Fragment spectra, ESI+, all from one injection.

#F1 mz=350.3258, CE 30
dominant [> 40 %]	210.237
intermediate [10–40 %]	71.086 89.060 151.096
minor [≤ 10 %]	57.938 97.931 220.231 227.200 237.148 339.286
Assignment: Best ion formula, uncertain: C19H44NO4+. Much of the strong signal is not assigned to this ion. It comes off at 1414 s.

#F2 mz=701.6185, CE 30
dominant [> 40 %]	384.325
intermediate [10–40 %]	105.070 [C8H9+] 355.299 401.352
minor [≤ 10 %]	117.070 [C9H9+] 122.096 [C8H12N+] 131.085 [C10H11+] 145.101 [C11H13+] 201.163 367.299 [C26H39O+]
Assignment: Best ion formula, uncertain: C44H81N2O4+. Class: Fatty Acyls. (p = 0.67). It comes off at 1387 s.
Candidates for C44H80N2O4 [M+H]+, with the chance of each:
CCCCCCC(O)CCCCCCCCCCC(=O)NCc1cccc(CNC(=O)CCCCCCCCCCC(O)CCCCCC)c1: 0.51
something else: 0.49

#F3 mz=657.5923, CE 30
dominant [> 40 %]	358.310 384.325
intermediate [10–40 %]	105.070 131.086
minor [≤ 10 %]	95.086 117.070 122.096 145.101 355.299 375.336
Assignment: Best ion formula, uncertain: C42H77N2O3+. It comes off at 1386 s.

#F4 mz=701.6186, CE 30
dominant [> 40 %]	384.325 [C24H43NNaO+]
intermediate [10–40 %]	105.070 [C8H9+] 131.085 [C10H11+] 355.299 [C23H40NaO+] 401.352 [C24H46N2NaO+]
minor [≤ 10 %]	117.070 [C9H9+] 122.097 [C8H12N+] 145.101 [C11H13+] 173.132 367.298
Assignment: Best ion formula, uncertain: C42H82N2NaO4+. This ion alone may not settle the call. (p = 0.75). It comes off at 1408 s.

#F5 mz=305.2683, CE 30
dominant [> 40 %]	89.060
intermediate [10–40 %]	54.025 57.070 [C4H9+] 71.086 [C5H11+] 142.017 161.861 214.272 275.307
Assignment: [M+H]+ of C17H36O4; a weak lead is 2-[2-(2-undecoxyethoxy)ethoxy]ethanol, CCCCCCCCCCCOCCOCCOCCO or something close to it. Class: Organooxygen compounds. (p = 0.51). It comes off at 1404 s.
Candidates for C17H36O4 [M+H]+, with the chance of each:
2-[2-(2-undecoxyethoxy)ethoxy]ethanol, CCCCCCCCCCCOCCOCCOCCO: 0.33
something else: 0.67

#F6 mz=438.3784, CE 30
dominant [> 40 %]	89.060 133.086
intermediate [10–40 %]	91.055 [C7H7+] 133.065 [C9H9O+] 151.097 [C6H15O4+] 177.112 239.148 [C10H23O6+] 420.455
minor [≤ 10 %]	83.086 [C6H11+] 85.101 [C6H13+]
Assignment: [M+NH4]+ of C23H48O6; a weak lead is 2-[2-[2-[2-(2-tridecoxyethoxy)ethoxy]ethoxy]ethoxy]ethanol, CCCCCCCCCCCCCOCCOCCOCCOCCOCCO or something close to it. Class: Organooxygen compounds. (p = 0.52). It comes off at 1402 s.
Candidates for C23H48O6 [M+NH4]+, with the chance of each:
2-[2-[2-[2-(2-tridecoxyethoxy)ethoxy]ethoxy]ethoxy]ethanol, CCCCCCCCCCCCCOCCOCCOCCOCCOCCO: 0.25
something else: 0.75

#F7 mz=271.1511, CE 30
dominant [> 40 %]	271.151 [C10H19N6O3+ precursor]
intermediate [10–40 %]	95.086 211.061 211.094 [C7H11N6O2+ loss of C3H8O] 229.104 [C7H13N6O3+ loss of C3H6]
minor [≤ 10 %]	68.986 83.086 [C6H11+] 109.101 167.104 [C6H11N6+] 175.148
Assignment: Best ion formula, uncertain: C10H19N6O3+. This spectrum alone may not be enough to confirm it. (p = 0.72). It comes off at 1418 s.

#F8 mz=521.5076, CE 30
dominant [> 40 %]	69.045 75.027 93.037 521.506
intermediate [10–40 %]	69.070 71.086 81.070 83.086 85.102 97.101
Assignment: By mass alone: 97.101 C7H13+, 85.102 C6H13+, 83.086 C6H11+, 81.070 C6H9+, 71.086 C5H11+, 69.070 C5H9+, 69.045 C3H5N2+. No formula scored well. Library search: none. It comes off at 1394 s.

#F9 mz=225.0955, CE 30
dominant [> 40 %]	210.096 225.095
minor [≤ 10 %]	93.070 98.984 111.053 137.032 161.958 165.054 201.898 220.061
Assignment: By mass alone: 93.070 C7H9+. No formula scored well. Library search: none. It comes off at 1394 s.

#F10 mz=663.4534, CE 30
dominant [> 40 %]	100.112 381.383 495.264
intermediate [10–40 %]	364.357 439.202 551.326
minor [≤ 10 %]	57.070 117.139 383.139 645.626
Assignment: Ion C42H64O4P+, likely [M+H]+ of C42H63O4P; structure open. It comes off at 1390 s.

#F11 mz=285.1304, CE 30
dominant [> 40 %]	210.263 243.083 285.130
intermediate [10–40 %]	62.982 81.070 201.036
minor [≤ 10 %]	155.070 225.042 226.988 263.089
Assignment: Neutral losses: C3H6 to 243.083. By mass alone: 81.070 C6H9+. No formula scored well. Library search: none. It comes off at 1389 s.

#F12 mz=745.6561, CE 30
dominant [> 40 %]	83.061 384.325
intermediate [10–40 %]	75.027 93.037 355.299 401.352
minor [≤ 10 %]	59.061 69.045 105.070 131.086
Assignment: By mass alone: 131.086 C10H11+, 105.070 C8H9+, 83.061 C4H7N2+, 69.045 C3H5N2+, 59.061 C2H7N2+. No formula scored well. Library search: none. It comes off at 1418 s.

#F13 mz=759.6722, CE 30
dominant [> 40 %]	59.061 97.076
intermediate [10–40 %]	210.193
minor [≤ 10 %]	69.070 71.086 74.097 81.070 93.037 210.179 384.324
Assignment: By mass alone: 97.076 C5H9N2+, 74.097 C4H12N+. No formula scored well. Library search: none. The spectrum may be mixed. It comes off at 1393 s.

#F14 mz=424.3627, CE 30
dominant [> 40 %]	89.060 133.086
intermediate [10–40 %]	57.071 [C4H9+] 71.086 [C5H11+] 81.070 [C6H9+] 95.086 [C7H11+] 133.065 [C9H9O+] 177.112 239.148 [C10H23O6+] 406.439
Assignment: Likely Laureth-5, CCCCCCCCCCCCOCCOCCOCCOCCOCCO or a close isomer (C22H46O6, [M+NH4]+). (p = 0.74). It comes off at 1391 s.
Candidates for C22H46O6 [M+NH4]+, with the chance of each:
Laureth-5, CCCCCCCCCCCCOCCOCCOCCOCCOCCO: 0.43
CCCCCCCC(CCCC)OCCOCCOCCOCCOCCO: 0.05
CCCCCCCCCCC(C)OCCOCCOCCOCCOCCO: 0.03
CCCCCCC(C)CCCCOCCOCCOCCOCCOCCO: 0.03
something else: 0.46

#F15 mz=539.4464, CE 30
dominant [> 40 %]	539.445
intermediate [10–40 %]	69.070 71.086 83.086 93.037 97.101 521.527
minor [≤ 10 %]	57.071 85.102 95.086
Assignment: By mass alone: 97.101 C7H13+, 95.086 C7H11+, 85.102 C6H13+, 83.086 C6H11+, 69.070 C5H9+. No formula scored well. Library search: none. It comes off at 1385 s.

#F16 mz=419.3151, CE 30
dominant [> 40 %]	57.071 [C4H9+] 71.086 [C5H11+] 85.102 [C6H13+] 149.023 [C8H5O3+]
intermediate [10–40 %]	51.032 69.070 [C5H9+] 81.070 [C6H9+] 83.086 [C6H11+] 121.126
Assignment: Ion C26H43O4+, likely [M+H]+ of C26H42O4; structure open. (p = 0.95). It comes off at 1386 s.
Candidates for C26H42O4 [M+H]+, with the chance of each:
Diisononyl phthalate, CC(C)CCCCCCOC(=O)c1ccccc1C(=O)OCCCCCCC(C)C: 0.30
Bis(3,5,5-trimethylhexyl) phthalate, CC(CCOC(=O)c1ccccc1C(=O)OCCC(C)CC(C)(C)C)CC(C)(C)C: 0.05
bis(2,4-dimethylheptyl) benzene-1,2-dicarboxylate, CCCC(C)CC(C)COC(=O)c1ccccc1C(=O)OCC(C)CC(C)CCC: 0.03
something else: 0.62

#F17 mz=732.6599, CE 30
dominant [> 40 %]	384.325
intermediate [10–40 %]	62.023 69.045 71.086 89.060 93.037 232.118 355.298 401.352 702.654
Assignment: By mass alone: 89.060 C4H9O2+, 71.086 C5H11+, 69.045 C3H5N2+. No formula scored well. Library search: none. It comes off at 1392 s.

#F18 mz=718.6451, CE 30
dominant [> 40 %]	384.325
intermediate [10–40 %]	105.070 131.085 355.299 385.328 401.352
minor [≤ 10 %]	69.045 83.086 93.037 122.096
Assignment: By mass alone: 131.085 C10H11+, 122.096 C8H12N+, 105.070 C8H9+, 83.086 C6H11+, 69.045 C3H5N2+. No formula scored well. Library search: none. It comes off at 1392 s.

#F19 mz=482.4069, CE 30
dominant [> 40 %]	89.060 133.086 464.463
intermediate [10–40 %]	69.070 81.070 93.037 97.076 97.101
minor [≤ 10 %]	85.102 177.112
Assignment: By mass alone: 133.086 C6H13O3+, 97.101 C7H13+, 97.076 C5H9N2+, 89.060 C4H9O2+, 85.102 C6H13+, 81.070 C6H9+, 69.070 C5H9+. No formula scored well. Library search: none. The spectrum may be mixed. It comes off at 1403 s.

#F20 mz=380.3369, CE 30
dominant [> 40 %]	89.060 133.086
intermediate [10–40 %]	57.071 [C4H9+] 94.948 195.122 [C8H19O5+] 282.256 297.738 302.942 331.177 370.814
Assignment: Likely 3,6,9,12-Tetraoxatetracosan-1-ol, CCCCCCCCCCCCOCCOCCOCCOCCO or a close isomer (C20H42O5, [M+NH4]+). (p = 0.83). It comes off at 1412 s.
Candidates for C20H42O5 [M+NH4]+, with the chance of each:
3,6,9,12-Tetraoxatetracosan-1-ol, CCCCCCCCCCCCOCCOCCOCCOCCO: 0.83
something else: 0.17

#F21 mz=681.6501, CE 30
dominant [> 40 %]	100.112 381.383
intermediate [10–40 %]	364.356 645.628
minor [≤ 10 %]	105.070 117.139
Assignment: Ion formula C42H85N2O4+; adduct and structure open. It comes off at 1386 s.

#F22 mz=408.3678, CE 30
dominant [> 40 %]	89.060 133.086 195.122 [C8H19O5+] 213.770
intermediate [10–40 %]	57.070 [C4H9+] 71.086 [C5H11+] 81.019 [CH5O4+] 123.117 [C9H15+] 164.922 403.248
Assignment: Best ion formula, uncertain: C22H50NO5+. (p = 0.53) The spectrum may be mixed. It comes off at 1419 s.
Candidates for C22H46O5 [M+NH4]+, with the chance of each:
2-[2-[2-(2-tetradecoxyethoxy)ethoxy]ethoxy]ethanol, CCCCCCCCCCCCCCOCCOCCOCCOCCO: 0.38
something else: 0.62

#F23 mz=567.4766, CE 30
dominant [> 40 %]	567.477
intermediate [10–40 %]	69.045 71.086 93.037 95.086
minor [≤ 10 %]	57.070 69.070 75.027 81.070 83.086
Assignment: By mass alone: 95.086 C7H11+, 83.086 C6H11+, 81.070 C6H9+, 71.086 C5H11+, 69.045 C3H5N2+. No formula scored well. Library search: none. It comes off at 1391 s.

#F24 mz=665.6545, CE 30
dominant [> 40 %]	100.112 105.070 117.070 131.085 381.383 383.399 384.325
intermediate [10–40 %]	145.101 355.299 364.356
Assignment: Ion C42H85N2O3+, likely [M+H]+ of C42H84N2O3; structure open. It comes off at 1394 s.

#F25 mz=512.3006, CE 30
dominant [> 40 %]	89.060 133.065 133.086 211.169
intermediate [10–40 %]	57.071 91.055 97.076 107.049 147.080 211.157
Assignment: By mass alone: 133.086 C6H13O3+, 133.065 C9H9O+, 107.049 C7H7O+, 97.076 C5H9N2+, 91.055 C7H7+, 89.060 C4H9O2+. Ranked ion formulas (unconfirmed): C30H42NO6+, score 0.49. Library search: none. It comes off at 1419 s.

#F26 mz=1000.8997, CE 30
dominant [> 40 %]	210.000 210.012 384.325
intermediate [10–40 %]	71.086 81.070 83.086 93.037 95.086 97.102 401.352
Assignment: By mass alone: 97.102 C7H13+, 95.086 C7H11+, 83.086 C6H11+, 81.070 C6H9+, 71.086 C5H11+. No formula scored well. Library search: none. It comes off at 1391 s.

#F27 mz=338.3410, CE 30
dominant [> 40 %]	81.070 [C6H9+] 97.101 [C7H13+] 211.924 211.939
intermediate [10–40 %]	69.070 [C5H9+] 71.086 [C5H11+] 83.086 [C6H11+] 114.091 [C6H12NO+] 303.304 [C22H39+ loss of H2O + NH3] 338.341 [C22H44NO+ precursor]
Assignment: Best ion formula, uncertain: C22H44NO+. (p = 0.84). It comes off at 1406 s.

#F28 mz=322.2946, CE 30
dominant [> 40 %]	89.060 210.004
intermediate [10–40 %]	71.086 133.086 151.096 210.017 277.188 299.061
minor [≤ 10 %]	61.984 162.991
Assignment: Best ion formula, uncertain: C17H40NO4+. This spectrum alone may not be enough to confirm it. Much of the strong signal is not assigned to this ion. It comes off at 1410 s.

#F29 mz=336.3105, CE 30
dominant [> 40 %]	89.060 151.096 [C6H15O4+] 211.961
intermediate [10–40 %]	57.070 [C4H9+] 71.086 [C5H11+] 81.070 [C6H9+] 85.101 [C6H13+] 97.101 [C7H13+] 211.947 301.288
Assignment: Best ion formula, uncertain: C18H42NO4+. (p = 0.74). It comes off at 1388 s.

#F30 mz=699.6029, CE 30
dominant [> 40 %]	105.070 [C8H9+] 122.096 [C8H12N+] 384.325 400.320
intermediate [10–40 %]	131.085 [C10H11+] 210.176 210.189 355.299 401.352 [C26H45N2O+] 417.346
Assignment: Best ion formula, uncertain: C44H79N2O4+. (p = 0.64). It comes off at 1391 s.
Candidates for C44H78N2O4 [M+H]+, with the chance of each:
CCCCCCC(O)CC=CCCCCCCCC(=O)NCc1cccc(CNC(=O)CCCCCCCCCCC(O)CCCCCC)c1 (in silico): 0.15
something else: 0.85

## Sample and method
Acquired on: Thermo Q Exactive HF-X Orbitrap
Sample: method: reversed phase C30, polarity switching; run type: pooled QC; material: Blood (plasma); sample source: Plasma VLDL Fraction; chromatography: Reversed phase; Thermo Accucore C30 (150 x 2.1 mm, 2.6 µm); sec fraction: QC Pool
Project: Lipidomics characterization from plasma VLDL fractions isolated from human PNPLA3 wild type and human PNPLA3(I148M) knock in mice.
